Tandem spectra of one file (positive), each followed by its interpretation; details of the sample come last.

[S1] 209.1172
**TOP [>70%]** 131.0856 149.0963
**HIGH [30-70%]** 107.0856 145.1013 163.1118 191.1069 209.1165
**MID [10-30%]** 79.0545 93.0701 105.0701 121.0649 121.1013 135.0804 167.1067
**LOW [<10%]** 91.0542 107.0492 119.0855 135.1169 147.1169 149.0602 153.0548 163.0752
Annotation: Mass differences fit H2O to 191.1069, CH2O2 to 163.1118, C2H4O2 to 149.0963, CH2O2 + H2O to 145.1013. [M+H-H2O]+ of C12H18O4; a weak lead is 12-hydroxyjasmonic acid, O=C(O)CC1CCC(=O)C1CC=CCCO or something close to it. Eluted at 0.2 min.
Ranked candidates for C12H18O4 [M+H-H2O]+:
12-hydroxyjasmonic acid, O=C(O)CC1CCC(=O)C1CC=CCCO: 0.11
4'-hydroxyjasmonic acid, CC(O)C=CCC1C(=O)CCC1CC(=O)O: 0.06
something else: 0.83

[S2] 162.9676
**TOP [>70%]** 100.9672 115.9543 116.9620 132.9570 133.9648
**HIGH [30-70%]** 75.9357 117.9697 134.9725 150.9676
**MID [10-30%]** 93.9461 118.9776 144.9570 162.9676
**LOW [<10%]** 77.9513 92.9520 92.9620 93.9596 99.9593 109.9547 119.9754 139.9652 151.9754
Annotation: Likely inorganic or metal-containing ion. Eluted at 0.6 min.

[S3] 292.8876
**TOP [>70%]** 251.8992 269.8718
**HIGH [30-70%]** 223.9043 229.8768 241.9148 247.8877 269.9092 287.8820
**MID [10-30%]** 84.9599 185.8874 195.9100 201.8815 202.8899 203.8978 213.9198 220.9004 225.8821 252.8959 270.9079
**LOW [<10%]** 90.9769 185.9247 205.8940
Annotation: Likely inorganic or metal-containing ion. Eluted at 0.6 min.

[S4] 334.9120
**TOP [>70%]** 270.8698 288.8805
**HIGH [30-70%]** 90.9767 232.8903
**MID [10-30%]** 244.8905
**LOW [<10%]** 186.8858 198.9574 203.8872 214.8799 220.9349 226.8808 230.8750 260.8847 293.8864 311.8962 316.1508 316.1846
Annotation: Likely inorganic or metal-containing ion. Eluted at 0.6 min.

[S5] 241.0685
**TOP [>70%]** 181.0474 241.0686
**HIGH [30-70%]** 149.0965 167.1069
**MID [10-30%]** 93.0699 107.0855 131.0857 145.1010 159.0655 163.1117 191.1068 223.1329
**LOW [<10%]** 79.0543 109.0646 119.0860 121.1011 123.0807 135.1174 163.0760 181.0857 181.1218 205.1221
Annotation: Mass differences fit C2H4O2 to 181.0474. Ion formula probably C9H14NaO6+. Eluted at 5.0 min.

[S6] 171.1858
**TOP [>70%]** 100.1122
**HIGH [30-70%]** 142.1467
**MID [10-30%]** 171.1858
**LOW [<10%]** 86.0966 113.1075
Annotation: Likely formula C10H22N2 ([M+H]+, ion C10H23N2+). Eluted at 6.7 min.
Ranked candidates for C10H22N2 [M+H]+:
N,N,N',N'-tetraethylethene-1,2-diamine, CCN(C=CN(CC)CC)CC: 0.17
something else: 0.83

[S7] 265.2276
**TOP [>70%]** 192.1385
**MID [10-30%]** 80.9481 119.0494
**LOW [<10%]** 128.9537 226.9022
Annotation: Ranked ion formulas (unconfirmed): C16H29N2O+ 0.63. The first would be C16H28N2O as [M+H]+. Eluted at 7.7 min.

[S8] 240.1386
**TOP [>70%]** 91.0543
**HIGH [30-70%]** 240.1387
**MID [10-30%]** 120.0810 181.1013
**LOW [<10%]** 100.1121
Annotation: [M+H]+ of C16H17NO; best candidate, uncertain: N,N-dibenzylacetamide, CC(=O)N(Cc1ccccc1)Cc1ccccc1. Class: Benzene and substituted derivatives. Eluted at 9.0 min.
Ranked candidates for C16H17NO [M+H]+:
N,N-dibenzylacetamide, CC(=O)N(Cc1ccccc1)Cc1ccccc1: 0.59
something else: 0.41

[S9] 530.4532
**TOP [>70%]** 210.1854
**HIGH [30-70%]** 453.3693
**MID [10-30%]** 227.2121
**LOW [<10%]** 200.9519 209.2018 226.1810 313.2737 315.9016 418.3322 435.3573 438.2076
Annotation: Ranked ion formulas (unconfirmed): C29H60N3O5+ 0.19. Eluted at 9.8 min.

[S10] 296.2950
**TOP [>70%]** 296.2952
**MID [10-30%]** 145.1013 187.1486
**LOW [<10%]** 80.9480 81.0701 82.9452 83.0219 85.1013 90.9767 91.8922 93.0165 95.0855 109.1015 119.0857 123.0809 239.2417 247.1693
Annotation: Ion formula probably C19H38NO+. The call may need more than this one scan. Eluted at 9.9 min.

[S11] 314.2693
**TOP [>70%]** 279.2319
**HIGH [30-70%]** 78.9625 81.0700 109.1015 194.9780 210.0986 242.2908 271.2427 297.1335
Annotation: Mass differences fit H2O + NH3 to 279.2319. Ion formula C18H36NO3+; adduct and structure open. Eluted at 10.0 min.

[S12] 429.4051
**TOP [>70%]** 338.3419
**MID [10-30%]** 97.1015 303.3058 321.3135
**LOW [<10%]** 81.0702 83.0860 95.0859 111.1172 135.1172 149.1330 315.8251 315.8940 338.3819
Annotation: Mass differences fit C3H9NO2 to 338.3419. Ion formula probably C25H53N2O3+. Eluted at 11.3 min.

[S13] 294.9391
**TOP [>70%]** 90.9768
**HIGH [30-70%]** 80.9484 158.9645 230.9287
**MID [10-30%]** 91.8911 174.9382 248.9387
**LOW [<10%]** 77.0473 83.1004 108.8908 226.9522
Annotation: Likely inorganic or metal-containing ion. Eluted at 13.0 min.

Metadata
Mass spectrometer: Q Exactive
Run type: blank
Method: Q Exactive
Dataset: 220420 CCEP2107JA EnvMetabOrbi
Repository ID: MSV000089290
